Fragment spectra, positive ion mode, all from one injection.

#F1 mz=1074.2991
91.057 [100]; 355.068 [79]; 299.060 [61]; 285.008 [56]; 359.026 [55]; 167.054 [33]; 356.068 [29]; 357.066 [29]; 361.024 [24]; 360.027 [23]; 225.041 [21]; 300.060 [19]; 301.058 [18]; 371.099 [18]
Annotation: Reads as siloxane background ion. tR 436 s.

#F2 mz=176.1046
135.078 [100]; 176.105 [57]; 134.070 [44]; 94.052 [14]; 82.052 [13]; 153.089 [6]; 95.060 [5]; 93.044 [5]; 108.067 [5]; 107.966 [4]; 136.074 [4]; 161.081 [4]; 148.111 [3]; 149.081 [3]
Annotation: Small ions: 134.070 C7H8N3+. tR 397 s.

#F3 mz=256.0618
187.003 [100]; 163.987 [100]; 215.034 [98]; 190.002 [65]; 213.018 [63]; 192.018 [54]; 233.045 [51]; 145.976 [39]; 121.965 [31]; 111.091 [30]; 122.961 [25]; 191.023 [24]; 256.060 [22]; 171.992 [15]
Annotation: Probably not a sample metabolite as such: iron adduct ion, FeC8H16N4O2+. tR 349 s.

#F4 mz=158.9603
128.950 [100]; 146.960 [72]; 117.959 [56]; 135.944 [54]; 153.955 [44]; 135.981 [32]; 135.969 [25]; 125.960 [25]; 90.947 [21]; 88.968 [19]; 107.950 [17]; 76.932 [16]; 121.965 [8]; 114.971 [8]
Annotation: Reads as inorganic or metal-containing ion. tR 153 s.

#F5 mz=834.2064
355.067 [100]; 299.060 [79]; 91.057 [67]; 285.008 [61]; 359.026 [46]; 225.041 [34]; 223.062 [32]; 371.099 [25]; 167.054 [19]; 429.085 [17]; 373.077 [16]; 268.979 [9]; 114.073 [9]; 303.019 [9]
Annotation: Reads as siloxane background ion. tR 398 s.

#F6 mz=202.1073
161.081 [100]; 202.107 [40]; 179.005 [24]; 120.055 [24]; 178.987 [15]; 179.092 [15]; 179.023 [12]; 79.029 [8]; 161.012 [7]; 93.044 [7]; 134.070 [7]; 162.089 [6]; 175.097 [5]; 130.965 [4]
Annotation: Tentative composition C10H12N5+. tR 363 s.
Peak formulas, by exact mass: 202.107 C10H12N5+ precursor; 175.097 C9H11N4+; 161.081 C8H9N4+; 134.070 C7H8N3+; 120.055 C6H6N3+; 93.044 C5H5N2+; 79.029 C4H3N2+

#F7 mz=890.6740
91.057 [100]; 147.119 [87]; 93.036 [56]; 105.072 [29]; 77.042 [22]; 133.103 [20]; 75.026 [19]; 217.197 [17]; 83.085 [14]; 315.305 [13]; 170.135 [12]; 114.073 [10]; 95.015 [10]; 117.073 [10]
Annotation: Small ions: 83.085 C6H11+. tR 418 s.

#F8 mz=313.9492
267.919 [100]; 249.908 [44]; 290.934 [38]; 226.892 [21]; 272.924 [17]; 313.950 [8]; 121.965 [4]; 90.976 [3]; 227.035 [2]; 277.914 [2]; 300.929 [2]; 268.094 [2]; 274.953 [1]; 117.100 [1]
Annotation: Reads as inorganic or metal-containing ion. tR 369 s.

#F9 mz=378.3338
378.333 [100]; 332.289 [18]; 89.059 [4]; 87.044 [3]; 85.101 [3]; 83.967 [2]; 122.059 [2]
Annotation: Tentative composition C24H44NO2+. A better scan would help confirm this. tR 336 s.

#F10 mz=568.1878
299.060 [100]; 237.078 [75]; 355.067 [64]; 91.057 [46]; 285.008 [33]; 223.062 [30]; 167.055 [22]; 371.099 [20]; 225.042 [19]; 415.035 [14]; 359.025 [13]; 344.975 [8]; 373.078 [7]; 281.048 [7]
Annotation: Reads as siloxane background ion. tR 348 s.

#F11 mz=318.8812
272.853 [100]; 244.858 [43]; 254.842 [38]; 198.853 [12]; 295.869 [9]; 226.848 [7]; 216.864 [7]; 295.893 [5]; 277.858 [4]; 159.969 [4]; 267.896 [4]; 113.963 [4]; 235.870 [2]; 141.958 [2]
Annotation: Reads as inorganic or metal-containing ion. tR 473 s.

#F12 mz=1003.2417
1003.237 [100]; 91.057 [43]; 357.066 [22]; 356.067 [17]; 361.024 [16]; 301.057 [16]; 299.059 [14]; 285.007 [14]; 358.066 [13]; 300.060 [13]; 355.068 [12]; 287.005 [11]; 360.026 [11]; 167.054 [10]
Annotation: Unknown. tR 406 s.

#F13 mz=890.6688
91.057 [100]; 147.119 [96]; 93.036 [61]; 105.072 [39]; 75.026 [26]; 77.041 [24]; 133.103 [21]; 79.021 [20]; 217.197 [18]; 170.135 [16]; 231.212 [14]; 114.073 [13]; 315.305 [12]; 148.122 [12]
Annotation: Unknown. tR 378 s.

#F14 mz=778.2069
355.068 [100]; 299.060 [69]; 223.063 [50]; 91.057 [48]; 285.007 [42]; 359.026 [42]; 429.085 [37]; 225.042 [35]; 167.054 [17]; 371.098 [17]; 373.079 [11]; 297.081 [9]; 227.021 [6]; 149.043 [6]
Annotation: Reads as siloxane background ion. tR 346 s.

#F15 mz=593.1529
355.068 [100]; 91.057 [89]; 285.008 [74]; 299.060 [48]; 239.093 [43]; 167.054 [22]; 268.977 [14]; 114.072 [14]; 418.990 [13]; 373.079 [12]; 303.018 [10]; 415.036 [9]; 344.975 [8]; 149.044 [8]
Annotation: Reads as siloxane background ion. tR 344 s.

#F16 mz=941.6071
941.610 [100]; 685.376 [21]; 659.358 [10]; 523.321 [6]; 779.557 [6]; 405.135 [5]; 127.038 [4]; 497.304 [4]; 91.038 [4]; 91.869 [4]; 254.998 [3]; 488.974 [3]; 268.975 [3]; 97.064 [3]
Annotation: Losses from the precursor: C6H10O5 to 779.557. Small ions: 127.038 C6H7O3+, 97.064 C6H9O+, 91.038 C3H7O3+. tR 339 s.

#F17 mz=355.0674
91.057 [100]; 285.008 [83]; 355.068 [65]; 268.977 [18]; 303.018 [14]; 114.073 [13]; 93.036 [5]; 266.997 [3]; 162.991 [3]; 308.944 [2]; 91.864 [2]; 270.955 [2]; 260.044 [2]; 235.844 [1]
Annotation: Reads as siloxane background ion. tR 343 s.

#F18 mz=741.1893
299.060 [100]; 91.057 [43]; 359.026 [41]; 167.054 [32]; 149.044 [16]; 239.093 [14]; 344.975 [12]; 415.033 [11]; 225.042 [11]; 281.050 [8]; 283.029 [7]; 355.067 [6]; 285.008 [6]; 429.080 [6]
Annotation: Reads as siloxane background ion. tR 360 s.

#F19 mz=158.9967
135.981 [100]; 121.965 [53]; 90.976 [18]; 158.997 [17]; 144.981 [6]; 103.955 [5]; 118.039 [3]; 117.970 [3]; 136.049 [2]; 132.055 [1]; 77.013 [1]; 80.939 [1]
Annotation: Reads as inorganic or metal-containing ion. tR 347 s.

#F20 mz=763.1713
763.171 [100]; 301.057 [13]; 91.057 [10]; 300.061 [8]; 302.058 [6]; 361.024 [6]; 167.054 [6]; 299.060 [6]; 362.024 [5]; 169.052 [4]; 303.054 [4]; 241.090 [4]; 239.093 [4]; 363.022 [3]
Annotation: No confident match or formula. tR 459 s.

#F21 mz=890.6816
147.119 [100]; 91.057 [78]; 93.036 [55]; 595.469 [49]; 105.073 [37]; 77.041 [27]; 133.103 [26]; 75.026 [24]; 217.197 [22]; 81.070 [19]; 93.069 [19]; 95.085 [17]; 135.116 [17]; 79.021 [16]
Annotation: Small ions: 135.116 C10H15+, 95.085 C7H11+, 93.069 C7H9+, 81.070 C6H9+. tR 361 s.

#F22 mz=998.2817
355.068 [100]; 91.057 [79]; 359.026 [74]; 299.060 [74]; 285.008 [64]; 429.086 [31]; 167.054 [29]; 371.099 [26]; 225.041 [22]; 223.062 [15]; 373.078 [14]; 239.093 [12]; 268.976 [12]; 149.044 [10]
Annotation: Reads as siloxane background ion. tR 405 s.

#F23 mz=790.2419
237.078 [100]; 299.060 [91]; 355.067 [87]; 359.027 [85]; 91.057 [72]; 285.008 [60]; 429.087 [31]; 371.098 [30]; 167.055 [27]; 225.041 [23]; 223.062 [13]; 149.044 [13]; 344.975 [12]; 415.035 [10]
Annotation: Reads as siloxane background ion. tR 381 s.

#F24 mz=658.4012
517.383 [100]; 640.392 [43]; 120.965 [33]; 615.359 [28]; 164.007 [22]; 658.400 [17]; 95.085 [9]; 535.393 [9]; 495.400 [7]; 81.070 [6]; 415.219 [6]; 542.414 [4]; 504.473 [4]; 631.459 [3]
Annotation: Tentative composition C32H62NNaO9P+. tR 329 s.
Peak formulas, by exact mass: 658.400 C32H62NNaO9P+ precursor; 640.392 C32H60NNaO8P+; 615.359 C30H57NaO9P+; 535.393 C30H56NaO6+; 517.383 C30H54NaO5+; 415.219 C19H37NaO6P+; 164.007 C2H8NNaO4P+; 95.085 C7H11+; 81.070 C6H9+

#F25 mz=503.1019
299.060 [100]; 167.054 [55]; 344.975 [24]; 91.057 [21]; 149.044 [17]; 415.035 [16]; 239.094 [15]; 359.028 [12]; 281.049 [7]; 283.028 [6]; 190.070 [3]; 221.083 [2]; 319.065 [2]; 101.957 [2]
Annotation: Reads as siloxane background ion. tR 378 s.

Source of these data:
MS platform: Q Exactive
Run type: blank
Data set: Bacterized roots 3 (missing samples)
